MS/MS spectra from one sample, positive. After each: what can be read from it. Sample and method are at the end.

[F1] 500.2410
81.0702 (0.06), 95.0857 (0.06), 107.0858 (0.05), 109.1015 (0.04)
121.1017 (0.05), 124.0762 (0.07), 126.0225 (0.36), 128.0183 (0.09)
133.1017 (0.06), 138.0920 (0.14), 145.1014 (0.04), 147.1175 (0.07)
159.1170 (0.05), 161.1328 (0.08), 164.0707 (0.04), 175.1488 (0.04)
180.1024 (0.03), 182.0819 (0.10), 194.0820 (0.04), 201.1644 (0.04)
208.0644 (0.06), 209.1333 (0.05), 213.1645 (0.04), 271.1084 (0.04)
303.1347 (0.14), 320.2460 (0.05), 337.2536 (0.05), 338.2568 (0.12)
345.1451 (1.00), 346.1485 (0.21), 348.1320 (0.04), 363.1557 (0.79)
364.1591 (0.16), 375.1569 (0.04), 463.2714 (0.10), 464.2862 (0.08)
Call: By mass alone: 161.1328 C12H17+, 159.1170 C12H15+, 147.1175 C11H15+, 138.0920 C8H12NO+, 133.1017 C10H13+, 124.0762 C7H10NO+, 95.0857 C7H11+, 81.0702 C6H9+. RT = 3.4 min

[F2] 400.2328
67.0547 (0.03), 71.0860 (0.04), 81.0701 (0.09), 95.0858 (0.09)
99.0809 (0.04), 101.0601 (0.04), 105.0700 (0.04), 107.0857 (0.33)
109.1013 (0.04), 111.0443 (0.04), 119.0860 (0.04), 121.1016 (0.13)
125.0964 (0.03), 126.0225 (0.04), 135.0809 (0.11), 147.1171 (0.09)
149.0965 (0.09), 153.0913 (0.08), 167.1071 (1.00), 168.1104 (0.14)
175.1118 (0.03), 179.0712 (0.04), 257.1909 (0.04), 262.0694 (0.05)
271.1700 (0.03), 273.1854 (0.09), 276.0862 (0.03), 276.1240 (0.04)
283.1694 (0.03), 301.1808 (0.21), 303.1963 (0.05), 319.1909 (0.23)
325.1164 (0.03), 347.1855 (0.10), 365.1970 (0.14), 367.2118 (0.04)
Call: Likely formula C20H30O7 ([M+NH4]+, ion C20H34NO7+). Confidence 0.90. RT = 3.3 min.
Peaks: m/z 71.0860 C5H11+ | m/z 81.0701 C6H9+ | m/z 95.0858 C7H11+ | m/z 99.0809 C6H11O+ | m/z 107.0857 C8H11+ | m/z 109.1013 C8H13+ | m/z 121.1016 C9H13+ | m/z 135.0809 C9H11O+ | m/z 147.1171 C11H15+ | m/z 149.0965 C10H13O+ | m/z 153.0913 C9H13O2+ | m/z 167.1071 C10H15O2+ | m/z 257.1909 C18H25O+ | m/z 273.1854 C18H25O2+ | m/z 301.1808 C19H25O3+ (CH9NO4 lost) | m/z 303.1963 C19H27O3+ (CH7NO4 lost) | m/z 319.1909 C19H27O4+ (CH7NO3 lost) | m/z 347.1855 C20H27O5+ (2 H2O + NH3 lost) | m/z 365.1970 C20H29O6+ (H2O + NH3 lost)

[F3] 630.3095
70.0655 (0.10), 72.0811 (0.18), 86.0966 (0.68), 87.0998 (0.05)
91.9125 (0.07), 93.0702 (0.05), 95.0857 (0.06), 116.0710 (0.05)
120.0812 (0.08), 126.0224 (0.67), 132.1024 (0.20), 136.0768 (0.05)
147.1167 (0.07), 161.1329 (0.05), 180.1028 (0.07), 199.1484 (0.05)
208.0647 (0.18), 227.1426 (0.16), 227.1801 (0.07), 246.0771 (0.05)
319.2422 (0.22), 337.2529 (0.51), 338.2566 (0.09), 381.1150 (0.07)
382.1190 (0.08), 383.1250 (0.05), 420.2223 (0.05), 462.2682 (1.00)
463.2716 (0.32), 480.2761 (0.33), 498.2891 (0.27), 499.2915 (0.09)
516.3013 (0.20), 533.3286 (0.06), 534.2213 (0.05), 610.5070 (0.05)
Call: Composition C26H52N3O10S2+; not identified further. Another ion of the same compound would help confirm this. Confidence 0.97. RT = 3.2 min.
Peaks: m/z 70.0655 C4H8N+ | m/z 72.0811 C4H10N+ | m/z 86.0966 C5H12N+ | m/z 93.0702 C7H9+ | m/z 95.0857 C7H11+ | m/z 116.0710 C5H10NO2+ | m/z 120.0812 C8H10N+ | m/z 126.0224 C2H8NO3S+ | m/z 132.1024 C6H14NO2+ | m/z 136.0768 C8H10NO+ | m/z 147.1167 C11H15+ | m/z 161.1329 C12H17+ | m/z 180.1028 C10H14NO2+ | m/z 199.1484 C15H19+ | m/z 208.0647 C7H14NO4S+ | m/z 227.1801 C17H23+ | m/z 246.0771 C13H12NO4+ | m/z 381.1150 C14H25N2O6S2+ | m/z 533.3286 C26H49N2O7S+ (H3NO3S lost) | m/z 534.2213 C24H40NO8S2+ (C2H12N2O2 lost)

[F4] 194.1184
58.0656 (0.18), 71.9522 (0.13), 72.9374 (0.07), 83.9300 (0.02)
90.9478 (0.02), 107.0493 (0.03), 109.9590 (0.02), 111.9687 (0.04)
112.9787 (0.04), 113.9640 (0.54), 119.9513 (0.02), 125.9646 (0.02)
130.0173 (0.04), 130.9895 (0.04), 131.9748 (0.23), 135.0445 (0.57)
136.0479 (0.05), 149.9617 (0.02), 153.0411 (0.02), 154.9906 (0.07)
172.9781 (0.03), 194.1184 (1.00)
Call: Likely formula C11H15NO2 ([M+H]+, ion C11H16NO2+). RT = 3.8 min

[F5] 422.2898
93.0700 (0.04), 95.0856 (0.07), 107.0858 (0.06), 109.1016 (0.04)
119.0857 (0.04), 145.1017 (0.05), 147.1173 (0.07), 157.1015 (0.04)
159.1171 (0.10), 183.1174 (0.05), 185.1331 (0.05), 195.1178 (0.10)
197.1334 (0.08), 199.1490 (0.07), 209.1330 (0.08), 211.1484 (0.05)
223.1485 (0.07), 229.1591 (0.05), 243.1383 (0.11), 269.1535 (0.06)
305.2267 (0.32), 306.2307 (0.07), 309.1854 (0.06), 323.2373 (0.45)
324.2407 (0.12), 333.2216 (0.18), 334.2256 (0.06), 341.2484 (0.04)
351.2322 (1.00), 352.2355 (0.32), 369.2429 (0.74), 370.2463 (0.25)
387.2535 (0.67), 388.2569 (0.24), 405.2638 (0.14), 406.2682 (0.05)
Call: [M+NH4]+ of C24H36O5; a weak lead is 3a-7,12-diketo-cholanic-acid, CC(CCC(=O)O)C1CCC2C3C(=O)CC4CC(O)CCC4(C)C3CC(=O)C12C or something close to it. Likely class: Steroids and steroid derivatives. Confidence 0.65. RT = 3.7 min.
Candidates for C24H36O5 [M+NH4]+, with the chance of each: 3a-7,12-diketo-cholanic-acid, CC(CCC(=O)O)C1CCC2C3C(=O)CC4CC(O)CCC4(C)C3CC(=O)C12C (0.34) | 3alpha-Hydroxy-1,7-dioxo-5beta-cholan-24-oic Acid, CC(CCC(=O)O)C1CCC2C3C(=O)CC4CC(O)CC(=O)C4(C)C3CCC12C (0.05) | CC(CCC(=O)O)C1CCC2C3CC(=O)C4CC(=O)CCC4(C)C3CC(O)C12C (0.03) | not listed (0.58)
Peaks: m/z 95.0856 C7H11+ | m/z 107.0858 C8H11+ | m/z 109.1016 C8H13+ | m/z 145.1017 C11H13+ | m/z 147.1173 C11H15+ | m/z 157.1015 C12H13+ | m/z 159.1171 C12H15+ | m/z 183.1174 C14H15+ | m/z 185.1331 C14H17+ | m/z 195.1178 C15H15+ | m/z 197.1334 C15H17+ | m/z 199.1490 C15H19+ | m/z 209.1330 C16H17+ | m/z 211.1484 C16H19+ | m/z 223.1485 C17H19+ | m/z 229.1591 C16H21O+ | m/z 305.2267 C23H29+ | m/z 309.1854 C21H25O2+ | m/z 323.2373 C23H31O+ (CH9NO4 lost) | m/z 333.2216 C24H29O+ (H11NO4 lost) | m/z 341.2484 C23H33O2+ (CH7NO3 lost) | m/z 351.2322 C24H31O2+ (H9NO3 lost) | m/z 369.2429 C24H33O3+ (2 H2O + NH3 lost) | m/z 387.2535 C24H35O4+ (H2O + NH3 lost) | m/z 405.2638 C24H37O5+ (NH3 lost)

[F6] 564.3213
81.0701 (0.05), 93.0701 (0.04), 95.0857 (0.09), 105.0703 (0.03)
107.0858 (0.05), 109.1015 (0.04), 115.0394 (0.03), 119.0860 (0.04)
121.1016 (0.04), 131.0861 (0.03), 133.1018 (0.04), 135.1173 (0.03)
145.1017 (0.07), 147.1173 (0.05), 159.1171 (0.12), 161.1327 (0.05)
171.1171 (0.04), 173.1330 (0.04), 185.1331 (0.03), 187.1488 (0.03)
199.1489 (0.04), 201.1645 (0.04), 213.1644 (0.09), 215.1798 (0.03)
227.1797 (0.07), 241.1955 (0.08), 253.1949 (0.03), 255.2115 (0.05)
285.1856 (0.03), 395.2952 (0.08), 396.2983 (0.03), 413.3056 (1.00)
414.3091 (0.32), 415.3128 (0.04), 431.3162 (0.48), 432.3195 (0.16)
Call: Likely formula C27H46O9S ([M+NH4]+, ion C27H50NO9S+). RT = 3.7 min

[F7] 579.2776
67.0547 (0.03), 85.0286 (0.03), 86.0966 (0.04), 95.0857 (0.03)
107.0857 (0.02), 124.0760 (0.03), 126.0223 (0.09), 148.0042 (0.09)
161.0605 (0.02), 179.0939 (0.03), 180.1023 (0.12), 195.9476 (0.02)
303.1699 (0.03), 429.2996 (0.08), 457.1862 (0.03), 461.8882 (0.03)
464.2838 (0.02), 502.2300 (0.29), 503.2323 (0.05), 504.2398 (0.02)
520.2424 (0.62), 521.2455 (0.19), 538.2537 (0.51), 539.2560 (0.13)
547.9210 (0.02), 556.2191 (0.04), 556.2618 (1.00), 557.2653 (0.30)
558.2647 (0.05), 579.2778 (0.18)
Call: Composition C26H47N2O8S2+; not identified further. Another ion of the same compound would help confirm this. RT = 3.6 min

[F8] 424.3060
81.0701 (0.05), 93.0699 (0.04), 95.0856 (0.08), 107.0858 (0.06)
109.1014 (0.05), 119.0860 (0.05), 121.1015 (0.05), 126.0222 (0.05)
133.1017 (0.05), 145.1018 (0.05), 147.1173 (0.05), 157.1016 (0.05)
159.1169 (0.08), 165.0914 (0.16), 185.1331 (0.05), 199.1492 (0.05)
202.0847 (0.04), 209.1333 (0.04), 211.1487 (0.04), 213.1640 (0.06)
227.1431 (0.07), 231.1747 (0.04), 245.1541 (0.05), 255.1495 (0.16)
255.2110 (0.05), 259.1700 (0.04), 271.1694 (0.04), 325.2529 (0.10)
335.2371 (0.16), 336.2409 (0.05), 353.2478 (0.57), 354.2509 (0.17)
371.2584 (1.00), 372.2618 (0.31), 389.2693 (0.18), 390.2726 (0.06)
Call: Likely 3-alpha-7-beta-12-keto, CC(CCC(=O)O)C1CCC2C3C(O)CC4CC(O)CCC4(C)C3CC(=O)C12C or a close isomer (C24H38O5, [M+NH4]+). Likely class: Steroids and steroid derivatives. Confidence 0.83. RT = 3.5 min.
Candidates for C24H38O5 [M+NH4]+, with the chance of each: 3-alpha-7-beta-12-keto, CC(CCC(=O)O)C1CCC2C3C(O)CC4CC(O)CCC4(C)C3CC(=O)C12C (0.46) | CC(CCC(=O)O)C1CCC2C3C(=O)C(O)C4CC(O)CCC4(C)C3CCC12C (0.05) | 3alpha,12beta-Dihydroxy-11-oxo-5beta-cholan-24-oic Acid, CC(CCC(=O)O)C1CCC2C3CCC4CC(O)CCC4(C)C3C(=O)C(O)C12C (0.04) | CC(CCC(=O)O)C1CCC2C3OC(=O)CC4CC(O)CCC4(C)C3CCC12C (0.03) | CC(CCC(=O)O)C1CC(=O)C2C3CCC4CC(O)CCC4(C)C3CC(O)C12C (0.03) | not listed (0.39)
Peaks: m/z 81.0701 C6H9+ | m/z 93.0699 C7H9+ | m/z 95.0856 C7H11+ | m/z 107.0858 C8H11+ | m/z 109.1014 C8H13+ | m/z 119.0860 C9H11+ | m/z 121.1015 C9H13+ | m/z 133.1017 C10H13+ | m/z 145.1018 C11H13+ | m/z 147.1173 C11H15+ | m/z 157.1016 C12H13+ | m/z 159.1169 C12H15+ | m/z 165.0914 C10H13O2+ | m/z 185.1331 C14H17+ | m/z 199.1492 C15H19+ | m/z 213.1640 C16H21+ | m/z 227.1431 C16H19O+ | m/z 231.1747 C16H23O+ | m/z 325.2529 C23H33O+ (CH9NO4 lost) | m/z 335.2371 C24H31O+ (H11NO4 lost) | m/z 353.2478 C24H33O2+ (H9NO3 lost) | m/z 371.2584 C24H35O3+ (2 H2O + NH3 lost) | m/z 389.2693 C24H37O4+ (H2O + NH3 lost)

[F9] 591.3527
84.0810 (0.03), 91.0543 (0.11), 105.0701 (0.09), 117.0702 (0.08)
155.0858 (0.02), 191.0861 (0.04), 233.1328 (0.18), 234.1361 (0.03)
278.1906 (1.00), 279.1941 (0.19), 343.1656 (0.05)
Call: By mass alone: 117.0702 C9H9+, 105.0701 C8H9+, 91.0543 C7H7+. RT = 3.7 min

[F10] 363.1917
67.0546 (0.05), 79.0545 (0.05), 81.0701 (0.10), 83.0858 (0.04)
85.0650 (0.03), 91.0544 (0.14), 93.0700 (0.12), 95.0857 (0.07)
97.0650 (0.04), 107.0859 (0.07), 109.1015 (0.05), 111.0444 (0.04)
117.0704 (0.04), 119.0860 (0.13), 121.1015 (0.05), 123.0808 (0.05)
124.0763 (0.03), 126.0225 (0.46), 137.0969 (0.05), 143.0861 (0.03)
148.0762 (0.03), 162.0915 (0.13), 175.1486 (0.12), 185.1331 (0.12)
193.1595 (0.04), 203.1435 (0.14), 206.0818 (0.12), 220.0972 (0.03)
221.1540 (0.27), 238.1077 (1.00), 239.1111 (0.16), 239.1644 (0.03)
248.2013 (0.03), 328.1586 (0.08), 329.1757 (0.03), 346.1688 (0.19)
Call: Best ion formula, uncertain: C19H27N2O5+. Confidence 0.79. RT = 3.3 min.
Peaks: m/z 67.0546 C5H7+ | m/z 79.0545 C6H7+ | m/z 81.0701 C6H9+ | m/z 91.0544 C7H7+ | m/z 93.0700 C7H9+ | m/z 95.0857 C7H11+ | m/z 97.0650 C6H9O+ | m/z 107.0859 C8H11+ | m/z 109.1015 C8H13+ | m/z 119.0860 C9H11+ | m/z 121.1015 C9H13+ | m/z 123.0808 C8H11O+ | m/z 137.0969 C9H13O+ | m/z 162.0915 C10H12NO+ | m/z 175.1486 C13H19+ | m/z 185.1331 C14H17+ | m/z 203.1435 C14H19O+ | m/z 206.0818 C11H12NO3+ | m/z 221.1540 C14H21O2+ | m/z 238.1077 C12H16NO4+

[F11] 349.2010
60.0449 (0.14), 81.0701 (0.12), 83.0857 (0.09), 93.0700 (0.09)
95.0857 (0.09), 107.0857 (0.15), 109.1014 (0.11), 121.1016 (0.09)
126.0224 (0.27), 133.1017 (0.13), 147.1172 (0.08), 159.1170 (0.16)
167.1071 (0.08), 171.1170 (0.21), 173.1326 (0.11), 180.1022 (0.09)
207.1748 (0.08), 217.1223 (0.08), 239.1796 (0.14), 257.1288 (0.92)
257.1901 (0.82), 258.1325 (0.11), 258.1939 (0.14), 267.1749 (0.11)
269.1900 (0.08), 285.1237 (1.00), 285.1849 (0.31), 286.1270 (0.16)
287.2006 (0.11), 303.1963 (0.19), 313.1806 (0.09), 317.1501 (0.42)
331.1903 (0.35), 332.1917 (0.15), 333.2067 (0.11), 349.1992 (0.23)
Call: Likely formula C20H28O5 ([M+H]+, ion C20H29O5+). RT = 3.6 min

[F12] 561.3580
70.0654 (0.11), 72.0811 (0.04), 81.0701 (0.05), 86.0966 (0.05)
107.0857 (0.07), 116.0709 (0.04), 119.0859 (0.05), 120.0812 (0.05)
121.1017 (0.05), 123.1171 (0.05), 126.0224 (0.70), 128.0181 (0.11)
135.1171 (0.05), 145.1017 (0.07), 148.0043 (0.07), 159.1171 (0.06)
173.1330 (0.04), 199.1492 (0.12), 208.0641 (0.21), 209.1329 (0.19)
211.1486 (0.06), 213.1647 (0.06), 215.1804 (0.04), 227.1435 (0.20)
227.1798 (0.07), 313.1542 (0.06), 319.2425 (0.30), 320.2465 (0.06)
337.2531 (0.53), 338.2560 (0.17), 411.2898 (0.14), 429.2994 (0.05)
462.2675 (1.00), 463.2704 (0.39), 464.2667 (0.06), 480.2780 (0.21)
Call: Likely formula C28H49NO7S ([M+NH4]+, ion C28H53N2O7S+). Confidence 0.73. RT = 3.5 min.
Peaks: m/z 70.0654 C4H8N+ | m/z 81.0701 C6H9+ | m/z 86.0966 C5H12N+ | m/z 107.0857 C8H11+ | m/z 119.0859 C9H11+ | m/z 120.0812 C8H10N+ | m/z 121.1017 C9H13+ | m/z 123.1171 C9H15+ | m/z 126.0224 C2H8NO3S+ | m/z 135.1171 C10H15+ | m/z 145.1017 C11H13+ | m/z 159.1171 C12H15+ | m/z 173.1330 C13H17+ | m/z 199.1492 C15H19+ | m/z 208.0641 C7H14NO4S+ | m/z 211.1486 C16H19+ | m/z 213.1647 C16H21+ | m/z 227.1435 C16H19O+ | m/z 227.1798 C17H23+ | m/z 319.2425 C16H35N2O2S+ | m/z 337.2531 C16H37N2O3S+ | m/z 429.2994 C27H41O4+ | m/z 462.2675 C26H40NO4S+ (C2H13NO3 lost) | m/z 480.2780 C26H42NO5S+ (C2H11NO2 lost)

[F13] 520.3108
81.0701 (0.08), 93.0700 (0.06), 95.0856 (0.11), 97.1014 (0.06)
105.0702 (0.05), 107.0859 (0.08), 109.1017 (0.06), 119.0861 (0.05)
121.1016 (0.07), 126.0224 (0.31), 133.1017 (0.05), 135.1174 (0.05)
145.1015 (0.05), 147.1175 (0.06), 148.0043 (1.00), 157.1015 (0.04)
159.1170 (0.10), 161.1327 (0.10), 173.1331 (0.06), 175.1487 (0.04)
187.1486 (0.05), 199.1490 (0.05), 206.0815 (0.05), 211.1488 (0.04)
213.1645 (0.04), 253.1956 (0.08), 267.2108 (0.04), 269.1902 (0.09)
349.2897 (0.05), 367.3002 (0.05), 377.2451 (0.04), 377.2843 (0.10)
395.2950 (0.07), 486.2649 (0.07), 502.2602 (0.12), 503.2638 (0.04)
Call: By mass alone: 173.1331 C13H17+, 161.1327 C12H17+, 159.1170 C12H15+, 147.1175 C11H15+, 145.1015 C11H13+, 135.1174 C10H15+, 121.1016 C9H13+, 109.1017 C8H13+, 107.0859 C8H11+, 105.0702 C8H9+, 97.1014 C7H13+, 95.0856 C7H11+, 93.0700 C7H9+, 81.0701 C6H9+. RT = 3.7 min

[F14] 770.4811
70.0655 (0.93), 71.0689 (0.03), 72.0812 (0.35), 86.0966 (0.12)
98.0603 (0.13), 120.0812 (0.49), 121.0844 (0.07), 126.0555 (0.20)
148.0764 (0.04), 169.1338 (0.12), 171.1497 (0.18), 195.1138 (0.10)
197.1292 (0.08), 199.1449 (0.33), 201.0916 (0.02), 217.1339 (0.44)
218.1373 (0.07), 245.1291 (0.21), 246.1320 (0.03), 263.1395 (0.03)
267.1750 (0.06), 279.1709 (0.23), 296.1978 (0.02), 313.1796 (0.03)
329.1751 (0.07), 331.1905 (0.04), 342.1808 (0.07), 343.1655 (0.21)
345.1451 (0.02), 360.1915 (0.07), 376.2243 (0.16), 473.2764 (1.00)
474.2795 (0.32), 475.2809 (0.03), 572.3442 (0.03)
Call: Likely formula C40H63N7O8 ([M+H]+, ion C40H64N7O8+). Likely class: Polypeptides. Confidence 0.84. RT = 3.3 min.
Candidates for C40H63N7O8 [M+H]+, with the chance of each: CC(C)CC(NC(=O)C(Cc1ccccc1)NC(=O)C1CCCN1C(=O)C1CCCN1C(=O)C(NC(=O)C(NC(=O)C(N)C(C)C)C(C)C)C(C)C)C(=O)O (in silico) (0.13) | CCC(C)C(NC(=O)C(Cc1ccccc1)NC(=O)C1CCCN1C(=O)C1CCCN1C(=O)C(NC(=O)C(NC(=O)C(N)C(C)C)C(C)C)C(C)C)C(=O)O (in silico) (0.03) | not listed (0.84)
Peaks: m/z 70.0655 C4H8N+ | m/z 72.0812 C4H10N+ | m/z 86.0966 C5H12N+ | m/z 98.0603 C5H8NO+ | m/z 120.0812 C8H10N+ | m/z 126.0555 C6H8NO2+ | m/z 169.1338 C9H17N2O+ | m/z 171.1497 C9H19N2O+ | m/z 195.1138 C10H15N2O2+ | m/z 197.1292 C10H17N2O2+ | m/z 199.1449 C10H19N2O2+ | m/z 217.1339 C13H17N2O+ | m/z 245.1291 C14H17N2O2+ | m/z 267.1750 C19H23O+ | m/z 279.1709 C15H23N2O3+ | m/z 329.1751 C20H25O4+ | m/z 343.1655 C19H23N2O4+ | m/z 473.2764 C25H37N4O5+

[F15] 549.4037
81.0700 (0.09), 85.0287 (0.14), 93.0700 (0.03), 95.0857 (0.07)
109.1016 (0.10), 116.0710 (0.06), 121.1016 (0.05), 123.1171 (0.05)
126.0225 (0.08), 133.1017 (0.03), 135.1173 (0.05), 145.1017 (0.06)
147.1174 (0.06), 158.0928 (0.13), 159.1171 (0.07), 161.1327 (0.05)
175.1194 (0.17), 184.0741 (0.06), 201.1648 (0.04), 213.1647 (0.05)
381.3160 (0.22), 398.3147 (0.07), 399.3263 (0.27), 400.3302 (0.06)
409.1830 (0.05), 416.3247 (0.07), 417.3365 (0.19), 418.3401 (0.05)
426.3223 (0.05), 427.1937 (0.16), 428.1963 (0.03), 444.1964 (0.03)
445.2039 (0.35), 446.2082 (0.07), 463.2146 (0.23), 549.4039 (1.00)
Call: Best ion formula, uncertain: C30H53N4O5+. Confidence 0.61. RT = 3.9 min.
Candidates for C30H52N4O5 [M+H]+, with the chance of each: Arg-DCA, CC(CCC(=O)NC(CCCNC(=N)N)C(=O)O)C1CCC2C3CCC4CC(O)CCC4(C)C3CC(O)C12C (0.16) | Arg-HDCA, CC(CCC(=O)NC(CCCNC(=N)N)C(=O)O)C1CCC2C3CC(O)C4CC(O)CCC4(C)C3CCC12C (in silico) (0.07) | Arg-UDCA, CC(CCC(=O)NC(CCCNC(=N)N)C(=O)O)C1CCC2C3C(O)CC4CC(O)CCC4(C)C3CCC12C (0.06) | not listed (0.71)
Peaks: m/z 81.0700 C6H9+ | m/z 85.0287 C4H5O2+ | m/z 93.0700 C7H9+ | m/z 95.0857 C7H11+ | m/z 109.1016 C8H13+ | m/z 116.0710 C5H10NO2+ | m/z 121.1016 C9H13+ | m/z 123.1171 C9H15+ | m/z 133.1017 C10H13+ | m/z 135.1173 C10H15+ | m/z 145.1017 C11H13+ | m/z 147.1174 C11H15+ | m/z 158.0928 C6H12N3O2+ | m/z 159.1171 C12H15+ | m/z 161.1327 C12H17+ | m/z 175.1194 C6H15N4O2+ | m/z 201.1648 C15H21+ | m/z 213.1647 C16H21+ | m/z 381.3160 C27H41O+ | m/z 399.3263 C27H43O2+ | m/z 417.3365 C27H45O3+ | m/z 426.3223 C24H44NO5+ | m/z 549.4039 C30H53N4O5+ (precursor)

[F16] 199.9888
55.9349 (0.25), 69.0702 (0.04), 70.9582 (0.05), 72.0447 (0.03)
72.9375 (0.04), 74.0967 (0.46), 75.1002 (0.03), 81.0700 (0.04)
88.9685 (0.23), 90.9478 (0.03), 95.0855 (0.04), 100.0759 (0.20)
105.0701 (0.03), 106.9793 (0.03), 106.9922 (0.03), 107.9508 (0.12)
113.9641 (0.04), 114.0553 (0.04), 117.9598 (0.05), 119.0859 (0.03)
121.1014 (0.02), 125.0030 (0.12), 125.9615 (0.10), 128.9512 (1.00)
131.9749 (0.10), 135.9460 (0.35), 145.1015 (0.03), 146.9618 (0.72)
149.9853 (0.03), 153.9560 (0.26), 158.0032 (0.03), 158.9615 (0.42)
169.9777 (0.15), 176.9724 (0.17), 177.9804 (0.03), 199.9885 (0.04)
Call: Likely inorganic or metal-containing ion. Confidence 0.80. RT = 3.8 min

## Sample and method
Organism or sample type: Mus musculus
Instrument: Q-Exactive
Genotype: Apoe knockout
Material: feces
Title: ApoEKO IHC mousegut
Repository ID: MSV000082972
